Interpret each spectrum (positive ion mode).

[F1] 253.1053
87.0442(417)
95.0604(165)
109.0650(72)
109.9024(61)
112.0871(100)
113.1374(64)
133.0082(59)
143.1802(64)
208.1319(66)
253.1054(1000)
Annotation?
Tentative composition C11H18NaO5+. Another ion of the same compound would help confirm this. tR 87 s.

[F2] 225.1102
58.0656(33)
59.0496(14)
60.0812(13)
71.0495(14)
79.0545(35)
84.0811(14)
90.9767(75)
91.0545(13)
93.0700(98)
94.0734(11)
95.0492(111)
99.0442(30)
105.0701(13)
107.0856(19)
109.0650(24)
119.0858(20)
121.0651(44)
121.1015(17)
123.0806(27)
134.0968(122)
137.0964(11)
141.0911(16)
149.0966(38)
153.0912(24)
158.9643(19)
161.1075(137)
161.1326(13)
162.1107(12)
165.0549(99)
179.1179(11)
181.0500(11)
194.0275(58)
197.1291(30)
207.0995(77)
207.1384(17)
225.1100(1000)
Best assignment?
Ion C10H18NaO4+, likely [M+Na]+ of C10H18O4; structure open. tR 90 s.

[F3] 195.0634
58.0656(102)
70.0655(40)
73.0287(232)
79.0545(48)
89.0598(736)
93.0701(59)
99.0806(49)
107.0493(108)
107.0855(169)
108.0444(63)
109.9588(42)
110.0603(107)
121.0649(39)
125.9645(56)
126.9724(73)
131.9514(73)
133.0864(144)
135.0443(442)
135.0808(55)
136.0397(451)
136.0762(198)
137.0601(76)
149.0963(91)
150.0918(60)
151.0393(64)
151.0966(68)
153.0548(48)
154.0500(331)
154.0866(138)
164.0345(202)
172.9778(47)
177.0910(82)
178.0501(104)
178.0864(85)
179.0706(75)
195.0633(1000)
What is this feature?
Ion formula C8H12NaO4+; adduct and structure open. Another ion of the same compound would help confirm this. tR 90 s.

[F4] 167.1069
79.0545(74) = C6H7+
81.0701(113) = C6H9+
84.9599(1000)
85.0650(184) = C5H9O+
91.0544(45) = C7H7+
93.0700(48) = C7H9+
95.0856(61) = C7H11+
102.9704(128)
107.0857(225) = C8H11+
109.0650(299) = C7H9O+
120.0810(54)
121.1014(98) = C9H13+
123.0807(123) = C8H11O+
125.0965(103) = C8H13O+
125.9865(45)
131.0859(93) = C10H11+
143.9972(55)
149.0964(105) = C10H13O+
167.1069(149) = precursor
Best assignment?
Ion C10H15O2+, likely [M+H]+ of C10H14O2; structure open. tR 92 s.

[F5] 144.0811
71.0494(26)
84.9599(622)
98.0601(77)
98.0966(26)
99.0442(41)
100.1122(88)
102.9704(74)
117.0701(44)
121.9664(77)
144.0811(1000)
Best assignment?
Tentative composition C10H10N+. This scan alone may not settle the call. tR 92 s.

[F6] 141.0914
55.0184(60) = C3H3O+
56.9427(150)
57.0340(59) = C3H5O+
67.0546(66) = C5H7+
72.9375(286)
79.0545(53) = C6H7+
81.0701(711) = C6H9+
82.0734(54)
85.0286(323) = C4H5O2+
90.9478(172)
95.0856(502) = C7H11+
97.0650(458) = C6H9O+
99.0805(64) = C6H11O+
113.9640(1000)
123.0807(292) = C8H11O+
131.9746(193)
141.0914(197) = precursor
Identity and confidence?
Ion formula C8H13O2+; adduct and structure open. tR 92 s.

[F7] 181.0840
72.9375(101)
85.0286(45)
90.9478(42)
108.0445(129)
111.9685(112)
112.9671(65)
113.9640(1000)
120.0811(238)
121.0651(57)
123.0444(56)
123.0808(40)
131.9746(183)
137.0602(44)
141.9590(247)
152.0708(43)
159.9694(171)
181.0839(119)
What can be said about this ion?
Small ions: 123.0444 C7H7O2+, 108.0445 C6H6NO+. No formula scored well. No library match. tR 93 s.

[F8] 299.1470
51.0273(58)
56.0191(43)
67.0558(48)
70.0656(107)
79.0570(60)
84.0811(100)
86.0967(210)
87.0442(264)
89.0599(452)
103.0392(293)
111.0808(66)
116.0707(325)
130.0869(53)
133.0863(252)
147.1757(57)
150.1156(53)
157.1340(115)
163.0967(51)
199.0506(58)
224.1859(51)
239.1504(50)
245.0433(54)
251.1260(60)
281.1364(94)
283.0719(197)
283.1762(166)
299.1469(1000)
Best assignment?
Losses from the precursor: H2O to 281.1364. Tentative formulas, best first: C11H19N6O4+, score 0.62. The first would be C11H18N6O4 as [M+H]+. Under C11H19N6O4+: fragment formulas: 281.1364 C11H17N6O3+, 251.1260 C10H15N6O2+, 163.0967 C7H15O4+, 157.1340 C8H17N2O+, 133.0863 C6H13O3+, 130.0869 C6H12NO2+, 116.0707 C5H10NO2+, 111.0808 C7H11O+, 103.0392 C4H7O3+, 89.0599 C4H9O2+, 87.0442 C4H7O2+, 86.0967 C5H12N+, 84.0811 C5H10N+, 70.0656 C4H8N+. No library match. tR 94 s.

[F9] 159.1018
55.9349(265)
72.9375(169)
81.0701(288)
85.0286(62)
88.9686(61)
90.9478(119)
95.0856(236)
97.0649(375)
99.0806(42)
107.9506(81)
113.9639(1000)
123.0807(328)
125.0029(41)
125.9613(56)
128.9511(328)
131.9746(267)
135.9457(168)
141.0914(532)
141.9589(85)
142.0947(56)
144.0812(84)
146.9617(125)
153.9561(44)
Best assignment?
Ion C8H15O3+, likely [M+H]+ of C8H14O3; structure open. Much of the strong signal is not assigned to this ion. tR 94 s.

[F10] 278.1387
63.9377(19)
73.9468(27)
76.8777(28)
77.9738(26)
78.9546(23)
80.9482(62)
81.0699(25) = C6H9+
93.0701(88) = C7H9+
97.0650(26) = C6H9O+
103.8857(25)
107.1273(24)
109.1014(41) = C8H13+
111.0443(24) = C6H7O2+
124.1125(323) = C8H14N+
140.1073(180) = C8H14NO+
141.0917(28) = C8H13O2+
149.0238(57) = C8H5O3+
243.8792(31)
246.1115(29)
278.1389(1000) = precursor
Which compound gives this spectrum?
Ion C15H20NO4+, likely [M+H]+ of C15H19NO4; structure open. tR 94 s.

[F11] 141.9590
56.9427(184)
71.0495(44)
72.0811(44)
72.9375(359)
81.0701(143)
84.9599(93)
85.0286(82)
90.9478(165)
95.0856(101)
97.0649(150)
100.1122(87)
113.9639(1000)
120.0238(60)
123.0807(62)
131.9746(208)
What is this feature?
Probably not a sample metabolite as such: iron adduct ion, FeC3H4NO2+. tR 95 s.

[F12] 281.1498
69.0702(142) = C5H9+
87.0441(64) = C4H7O2+
88.0393(110) = C3H6NO2+
90.0551(221) = C3H8NO2+
90.9769(40)
91.8903(50)
96.0445(797) = C5H6NO+
97.0648(46) = C6H9O+
129.1026(33) = C6H13N2O+
160.0792(32)
191.1076(37) = C12H15O2+
206.0837(33)
264.7492(38)
281.1497(1000) = precursor
Best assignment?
Tentative composition C14H21N2O4+. tR 97 s.

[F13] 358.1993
55.0638(43)
58.0658(128) = C3H8N+
70.0656(166) = C4H8N+
72.0812(199) = C4H10N+
86.0966(370) = C5H12N+
102.0551(82) = C4H8NO2+
105.0336(51) = C7H5O+
116.0708(1000) = C5H10NO2+
117.0743(61)
129.0664(146) = C5H9N2O2+
134.0453(166) = C4H8NO4+
143.1185(91) = C7H15N2O+
151.0555(57) = C12H7+
163.0757(131) = C10H11O2+
197.1292(284) = C10H17N2O2+
215.1391(513) = C10H19N2O3+
216.1432(54)
242.9914(50)
243.1348(80) = C11H19N2O4+
263.3078(51)
358.2025(223)
Which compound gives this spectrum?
[M+H]+ of C16H27N3O6; a weak lead is Glu-Ile-Pro, CCC(C)C(NC(=O)C(N)CCC(=O)O)C(=O)N1CCCC1C(=O)O or something close to it. tR 97 s.
Structure candidates for C16H27N3O6 [M+H]+, most likely first: Glu-Ile-Pro, CCC(C)C(NC(=O)C(N)CCC(=O)O)C(=O)N1CCCC1C(=O)O 0.24; Glu-Leu-Pro, CC(C)CC(NC(=O)C(N)CCC(=O)O)C(=O)N1CCCC1C(=O)O 0.11; other 0.65

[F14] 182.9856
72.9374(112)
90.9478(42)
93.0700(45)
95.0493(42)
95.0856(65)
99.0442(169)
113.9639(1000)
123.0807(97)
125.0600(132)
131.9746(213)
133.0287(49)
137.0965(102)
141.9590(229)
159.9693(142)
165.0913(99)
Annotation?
Probably not a sample metabolite as such: iron adduct ion, FeC5H7N2O2+. tR 98 s.

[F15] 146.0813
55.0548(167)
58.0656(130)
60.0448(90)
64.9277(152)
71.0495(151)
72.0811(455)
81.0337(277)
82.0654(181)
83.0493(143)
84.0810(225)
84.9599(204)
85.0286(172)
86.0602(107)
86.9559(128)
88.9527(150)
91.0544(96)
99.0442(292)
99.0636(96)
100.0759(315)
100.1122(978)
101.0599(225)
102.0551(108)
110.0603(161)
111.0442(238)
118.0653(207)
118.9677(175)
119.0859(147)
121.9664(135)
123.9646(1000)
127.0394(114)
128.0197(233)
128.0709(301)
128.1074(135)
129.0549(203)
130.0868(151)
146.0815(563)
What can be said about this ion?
Losses from the precursor: H2O to 128.0709, H2O + NH3 to 111.0442, CH2O2 to 100.0759, C2H2O3 to 72.0811. Small ions: 130.0868 C6H12NO2+, 129.0549 C6H9O3+, 128.0709 C6H10NO2+, 102.0551 C4H8NO2+, 101.0599 C5H9O2+, 100.0759 C5H10NO+, 99.0442 C5H7O2+, 86.0602 C4H8NO+, 85.0286 C4H5O2+, 84.0810 C5H10N+, 83.0493 C5H7O+, 82.0654 C5H8N+, 72.0811 C4H10N+, 71.0495 C4H7O+, 60.0448 C2H6NO+, 58.0656 C3H8N+, 55.0548 C4H7+. Commonly read as 84.0810 (lysine or pipecolate immonium), though other structures fit. No formula scored well. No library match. tR 99 s.

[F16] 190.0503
127.0756(64)
137.0603(76)
155.0705(44)
162.0551(1000) = C9H8NO2+
163.0584(95)
173.0812(80)
190.0503(901) = precursor
Annotation?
Tentatively Kynurenic acid, O=C(O)c1cc(=O)c2ccccc2[nH]1 (C10H7NO3, [M+H]+). tR 99 s.
Structure candidates for C10H7NO3 [M+H]+, most likely first: Kynurenic acid, O=C(O)c1cc(=O)c2ccccc2[nH]1 0.62; 8-hydroxy-2-quinolinecarboxylic acid, O=C(O)c1ccc2cccc(O)c2n1 0.06; other 0.32

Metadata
Organism: Homo sapiens
Mass spectrometer: Q Exactive
Study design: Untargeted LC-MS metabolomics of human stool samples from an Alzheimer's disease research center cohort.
Material: stool
Project: U19 Stanford ADRC Samples
Repository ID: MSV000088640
